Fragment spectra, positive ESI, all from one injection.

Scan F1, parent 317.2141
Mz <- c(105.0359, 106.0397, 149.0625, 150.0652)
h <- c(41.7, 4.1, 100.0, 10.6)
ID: Formula candidates: C17H33O3S+ (score 0.22, explains 77%). RT = 6.9 min

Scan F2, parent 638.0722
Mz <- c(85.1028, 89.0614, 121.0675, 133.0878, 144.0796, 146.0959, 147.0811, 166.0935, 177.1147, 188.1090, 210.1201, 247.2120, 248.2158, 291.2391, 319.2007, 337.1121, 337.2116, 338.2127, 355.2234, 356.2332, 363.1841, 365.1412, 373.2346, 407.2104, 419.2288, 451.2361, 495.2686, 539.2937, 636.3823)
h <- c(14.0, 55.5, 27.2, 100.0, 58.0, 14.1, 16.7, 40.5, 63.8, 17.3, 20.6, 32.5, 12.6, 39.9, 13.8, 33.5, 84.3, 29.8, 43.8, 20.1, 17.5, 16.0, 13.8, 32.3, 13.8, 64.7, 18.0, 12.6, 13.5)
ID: By mass alone: 89.0614 C4H9O2+, 85.1028 C6H13+. Commonly read as 89.0614 (polyethylene glycol unit), though other structures fit. RT = 6.9 min

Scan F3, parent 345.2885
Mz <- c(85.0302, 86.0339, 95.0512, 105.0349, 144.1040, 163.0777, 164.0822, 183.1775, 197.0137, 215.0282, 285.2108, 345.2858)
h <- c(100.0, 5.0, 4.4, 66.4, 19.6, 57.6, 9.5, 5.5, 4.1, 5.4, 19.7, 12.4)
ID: By mass alone: 144.1040 C7H14NO2+, 85.0302 C4H5O2+. RT = 5.7 min

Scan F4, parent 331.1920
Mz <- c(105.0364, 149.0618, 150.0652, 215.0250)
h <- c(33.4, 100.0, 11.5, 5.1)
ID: Tentatively 2-(2-heptoxyethoxy)ethyl benzoate, CCCCCCCOCCOCCOC(=O)c1ccccc1 (C18H28O4, [M+Na]+). RT = 5.9 min.
Chance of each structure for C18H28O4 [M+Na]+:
- 2-(2-heptoxyethoxy)ethyl benzoate, CCCCCCCOCCOCCOC(=O)c1ccccc1, p=0.58
- something else, p=0.42

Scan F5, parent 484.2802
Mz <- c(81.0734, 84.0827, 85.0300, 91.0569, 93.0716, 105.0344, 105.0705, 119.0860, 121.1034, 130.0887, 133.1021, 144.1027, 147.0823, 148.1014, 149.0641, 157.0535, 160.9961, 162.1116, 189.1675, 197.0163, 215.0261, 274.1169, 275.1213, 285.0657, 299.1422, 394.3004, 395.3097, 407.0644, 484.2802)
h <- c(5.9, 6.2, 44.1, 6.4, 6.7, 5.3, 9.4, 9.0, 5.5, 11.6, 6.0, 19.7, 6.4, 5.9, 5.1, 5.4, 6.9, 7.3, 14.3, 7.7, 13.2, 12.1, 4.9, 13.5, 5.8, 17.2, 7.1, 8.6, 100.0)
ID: By mass alone: 93.0716 C7H9+, 85.0300 C4H5O2+, 84.0827 C5H10N+. RT = 5.6 min

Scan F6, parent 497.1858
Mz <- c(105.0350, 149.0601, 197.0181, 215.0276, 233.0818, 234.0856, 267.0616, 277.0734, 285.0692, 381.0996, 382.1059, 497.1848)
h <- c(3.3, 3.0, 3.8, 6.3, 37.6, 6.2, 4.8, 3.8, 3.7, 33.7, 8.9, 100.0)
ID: Likely formula C25H30O9 ([M+Na]+, ion C25H30NaO9+). RT = 5.7 min

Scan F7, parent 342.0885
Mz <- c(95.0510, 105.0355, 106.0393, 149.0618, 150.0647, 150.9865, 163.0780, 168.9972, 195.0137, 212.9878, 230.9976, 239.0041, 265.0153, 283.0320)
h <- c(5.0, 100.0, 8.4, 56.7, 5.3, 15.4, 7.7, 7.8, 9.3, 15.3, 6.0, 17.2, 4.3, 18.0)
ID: Unassigned. RT = 6.0 min

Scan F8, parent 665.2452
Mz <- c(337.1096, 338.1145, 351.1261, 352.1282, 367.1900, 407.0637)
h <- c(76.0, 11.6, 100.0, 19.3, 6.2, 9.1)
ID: Formula candidates: C32H41O15+ (score 0.50, explains 89%). RT = 6.4 min

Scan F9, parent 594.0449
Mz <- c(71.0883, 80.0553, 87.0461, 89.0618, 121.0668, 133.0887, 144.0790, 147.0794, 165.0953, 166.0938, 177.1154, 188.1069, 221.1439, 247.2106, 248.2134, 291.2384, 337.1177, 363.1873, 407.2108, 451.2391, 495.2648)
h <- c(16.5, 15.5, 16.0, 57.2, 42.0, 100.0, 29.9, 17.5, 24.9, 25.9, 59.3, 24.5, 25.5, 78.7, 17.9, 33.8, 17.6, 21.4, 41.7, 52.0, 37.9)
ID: By mass alone: 89.0618 C4H9O2+, 87.0461 C4H7O2+. Commonly read as 89.0618 (polyethylene glycol unit), though other structures fit. RT = 6.9 min

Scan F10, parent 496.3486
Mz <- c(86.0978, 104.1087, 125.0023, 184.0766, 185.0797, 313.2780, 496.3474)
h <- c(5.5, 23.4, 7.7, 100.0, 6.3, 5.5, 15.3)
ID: By mass alone: 104.1087 C5H14NO+, 86.0978 C5H12N+. Commonly read as 104.1087 (choline), though other structures fit. RT = 6.5 min

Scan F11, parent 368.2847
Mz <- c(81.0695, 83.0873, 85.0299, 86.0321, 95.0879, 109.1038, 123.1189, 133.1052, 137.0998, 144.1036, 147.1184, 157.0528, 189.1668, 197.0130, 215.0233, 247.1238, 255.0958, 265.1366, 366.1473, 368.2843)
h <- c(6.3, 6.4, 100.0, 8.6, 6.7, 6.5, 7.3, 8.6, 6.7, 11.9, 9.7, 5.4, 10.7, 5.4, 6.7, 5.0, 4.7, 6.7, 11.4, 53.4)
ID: Composition C21H38NO4+; not identified further. This scan alone may not settle the call. RT = 5.6 min

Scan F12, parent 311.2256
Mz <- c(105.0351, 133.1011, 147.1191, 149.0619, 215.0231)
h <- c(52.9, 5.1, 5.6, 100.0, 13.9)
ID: Ion formula probably C18H31O4+. This scan alone may not settle the call. RT = 5.5 min

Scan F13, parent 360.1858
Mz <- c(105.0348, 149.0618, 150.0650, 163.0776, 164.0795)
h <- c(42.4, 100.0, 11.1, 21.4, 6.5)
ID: Fragment formulas: 149.0618 C9H9O2+, 105.0348 C7H5O+. Ion formula probably C20H26NO5+. RT = 6.1 min

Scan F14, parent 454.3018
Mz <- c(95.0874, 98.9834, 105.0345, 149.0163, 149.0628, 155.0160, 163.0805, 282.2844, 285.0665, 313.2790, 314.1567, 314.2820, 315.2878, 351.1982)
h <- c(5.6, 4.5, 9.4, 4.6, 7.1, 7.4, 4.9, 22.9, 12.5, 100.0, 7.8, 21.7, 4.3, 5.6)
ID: Mass differences fit C2H8NO4P to 313.2790. By mass alone: 95.0874 C7H11+. RT = 6.5 min

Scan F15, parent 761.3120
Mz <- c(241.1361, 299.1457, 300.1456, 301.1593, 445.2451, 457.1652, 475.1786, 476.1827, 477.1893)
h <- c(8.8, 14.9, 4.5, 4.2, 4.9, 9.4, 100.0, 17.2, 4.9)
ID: Ion formula probably C39H45N4O12+. This scan alone may not settle the call. RT = 5.7 min.
Chance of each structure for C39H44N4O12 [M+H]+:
- Bilirubin glucuronide, C=CC1=C(C)C(=Cc2[nH]c(Cc3[nH]c(C=C4NC(=O)C(C)=C4C=C)c(C)c3CCC(=O)O)c(CCC(=O)OC3OC(C(=O)O)C(O)C(O)C3O)c2C)NC1=O, p=0.12
- mono(glucosyluronic acid)bilirubin, C=CC1=C(C)C(=Cc2[nH]c(Cc3[nH]c(C=C4NC(=O)C(C)=C4C=C)c(C)c3CCC(=O)OC3OC(C(=O)O)C(O)C(O)C3O)c(CCC(=O)O)c2C)NC1=O, p=0.07
- C=CC1=C(C)C(=Cc2[nH]c(Cc3[nH]c(C=C4NC(=O)C(C)=C4C=C)c(C)c3CCC(=O)O)c(CCC(=O)OC3C(O)OC(C(=O)O)C(O)C3O)c2C)NC1=O, p=0.07
- something else, p=0.74

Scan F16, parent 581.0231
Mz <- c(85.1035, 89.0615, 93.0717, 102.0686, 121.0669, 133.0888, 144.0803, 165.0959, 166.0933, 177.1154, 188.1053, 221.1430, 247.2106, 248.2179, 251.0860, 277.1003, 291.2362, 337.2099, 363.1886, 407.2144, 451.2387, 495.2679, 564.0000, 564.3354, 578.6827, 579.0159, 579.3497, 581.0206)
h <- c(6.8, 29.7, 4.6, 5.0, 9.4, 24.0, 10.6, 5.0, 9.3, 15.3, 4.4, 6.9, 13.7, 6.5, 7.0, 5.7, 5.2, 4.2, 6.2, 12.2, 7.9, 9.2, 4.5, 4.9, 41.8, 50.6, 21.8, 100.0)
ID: By mass alone: 93.0717 C7H9+, 89.0615 C4H9O2+. Commonly read as 89.0615 (polyethylene glycol unit), though other structures fit. RT = 6.9 min

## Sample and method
Organism or sample type: Homo sapiens
Mass spectrometer: maXis
Study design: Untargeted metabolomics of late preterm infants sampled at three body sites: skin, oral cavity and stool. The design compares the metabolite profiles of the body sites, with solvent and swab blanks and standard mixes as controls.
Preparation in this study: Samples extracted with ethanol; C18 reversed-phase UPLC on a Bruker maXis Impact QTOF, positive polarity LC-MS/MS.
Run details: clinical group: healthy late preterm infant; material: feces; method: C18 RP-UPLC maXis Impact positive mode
